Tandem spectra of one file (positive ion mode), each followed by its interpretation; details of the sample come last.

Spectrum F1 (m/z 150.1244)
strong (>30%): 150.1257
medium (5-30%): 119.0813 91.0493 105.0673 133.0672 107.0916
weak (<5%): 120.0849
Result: Precursor loses CH5N to 119.0813, C2H7N to 105.0673. Tentative formulas, best first: C5H16N3O2+ (score 0.10, explains 62%). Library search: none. Retention time: 4.0 min.

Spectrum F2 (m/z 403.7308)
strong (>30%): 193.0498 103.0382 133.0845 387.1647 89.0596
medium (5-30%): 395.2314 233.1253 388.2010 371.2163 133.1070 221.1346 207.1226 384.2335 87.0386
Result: Small ions: 103.0382 C4H7O3+, 89.0596 C4H9O2+. Possible markers: 89.0596 (polyethylene glycol unit). No formula scored well. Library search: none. Retention time: 3.2 min.

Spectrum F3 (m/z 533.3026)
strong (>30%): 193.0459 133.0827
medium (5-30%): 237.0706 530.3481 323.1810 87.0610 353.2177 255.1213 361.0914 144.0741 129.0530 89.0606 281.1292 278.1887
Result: Small ions: 89.0606 C4H9O2+. No formula scored well. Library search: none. Retention time: 3.9 min.

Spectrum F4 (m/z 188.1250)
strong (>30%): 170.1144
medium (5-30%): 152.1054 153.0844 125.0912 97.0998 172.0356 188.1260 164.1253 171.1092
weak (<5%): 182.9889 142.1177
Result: Precursor loses H2O to 170.1144, 2 H2O to 152.1054. Small ions: 97.0998 C7H13+. No formula scored well. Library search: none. Retention time: 2.6 min.

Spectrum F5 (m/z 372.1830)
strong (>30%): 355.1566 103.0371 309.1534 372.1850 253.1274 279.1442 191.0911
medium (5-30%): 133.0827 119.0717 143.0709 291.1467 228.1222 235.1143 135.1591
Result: Precursor loses NH3 to 355.1566. Small ions: 103.0371 C4H7O3+. No formula scored well. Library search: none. Retention time: 2.1 min.

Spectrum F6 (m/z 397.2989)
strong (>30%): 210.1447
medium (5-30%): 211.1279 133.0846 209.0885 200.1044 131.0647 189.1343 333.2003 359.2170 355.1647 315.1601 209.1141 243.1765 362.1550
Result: Best ion formula, uncertain: C20H42N2NaO4+. This ion alone may not settle the call. (p = 0.60). Retention time: 3.7 min.

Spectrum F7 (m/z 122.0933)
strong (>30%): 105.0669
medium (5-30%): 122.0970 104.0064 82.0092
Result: Precursor loses NH3 to 105.0669. Best ion formula, uncertain: C3H12N3O2+. (p = 0.51). Retention time: 0.9 min.

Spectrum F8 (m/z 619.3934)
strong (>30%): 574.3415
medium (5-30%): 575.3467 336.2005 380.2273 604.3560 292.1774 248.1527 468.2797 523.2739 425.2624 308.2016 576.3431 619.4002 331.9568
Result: Best ion formula, uncertain: C39H55O6+. The call may need more than this one scan. Some main peaks are unassigned, so the spectrum may be mixed. Retention time: 2.8 min.

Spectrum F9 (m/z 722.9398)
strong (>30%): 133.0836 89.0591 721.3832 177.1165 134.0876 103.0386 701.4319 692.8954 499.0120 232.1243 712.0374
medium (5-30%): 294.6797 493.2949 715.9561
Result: Small ions: 103.0386 C4H7O3+, 89.0591 C4H9O2+. Possible markers: 89.0591 (polyethylene glycol unit). No formula scored well. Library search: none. Retention time: 3.7 min.

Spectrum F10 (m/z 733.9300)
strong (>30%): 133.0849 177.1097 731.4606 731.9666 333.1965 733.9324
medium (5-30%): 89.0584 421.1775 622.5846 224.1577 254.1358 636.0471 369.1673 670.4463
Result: Small ions: 89.0584 C4H9O2+. Possible markers: 89.0584 (polyethylene glycol unit). No formula scored well. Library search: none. Retention time: 3.8 min.

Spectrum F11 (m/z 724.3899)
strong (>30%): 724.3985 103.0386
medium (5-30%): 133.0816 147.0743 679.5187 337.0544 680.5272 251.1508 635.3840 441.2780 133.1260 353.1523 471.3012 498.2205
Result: Small ions: 103.0386 C4H7O3+. No formula scored well. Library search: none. Retention time: 3.2 min.

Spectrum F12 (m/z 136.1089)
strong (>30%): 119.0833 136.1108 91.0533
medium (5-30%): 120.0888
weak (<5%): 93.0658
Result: Precursor loses NH3 to 119.0833. Tentative formulas, best first: C7H15NNa+ (score 0.11, explains 80%). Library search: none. Retention time: 1.7 min.

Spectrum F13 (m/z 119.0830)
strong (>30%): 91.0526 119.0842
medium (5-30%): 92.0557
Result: Precursor loses C2H4 to 91.0526. Best ion formula, uncertain: C7H12Na+. (p = 0.68). Retention time: 2.0 min.

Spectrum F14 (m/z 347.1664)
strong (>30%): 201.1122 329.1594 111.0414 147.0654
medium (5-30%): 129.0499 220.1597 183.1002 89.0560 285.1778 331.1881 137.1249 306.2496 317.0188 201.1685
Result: No formula scored well. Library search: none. Retention time: 3.7 min.

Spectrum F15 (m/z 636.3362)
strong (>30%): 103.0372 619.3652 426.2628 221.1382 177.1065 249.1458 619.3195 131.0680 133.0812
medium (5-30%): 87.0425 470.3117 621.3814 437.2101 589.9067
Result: Small ions: 103.0372 C4H7O3+, 87.0425 C4H7O2+. No formula scored well. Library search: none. Retention time: 3.0 min.

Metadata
Organism: Homo sapiens
MS platform: maXis
Preparation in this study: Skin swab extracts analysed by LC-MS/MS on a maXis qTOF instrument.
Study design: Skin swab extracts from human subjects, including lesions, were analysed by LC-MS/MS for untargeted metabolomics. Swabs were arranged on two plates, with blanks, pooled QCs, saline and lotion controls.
Sample: material: skin swab extract
Study: skin swabs
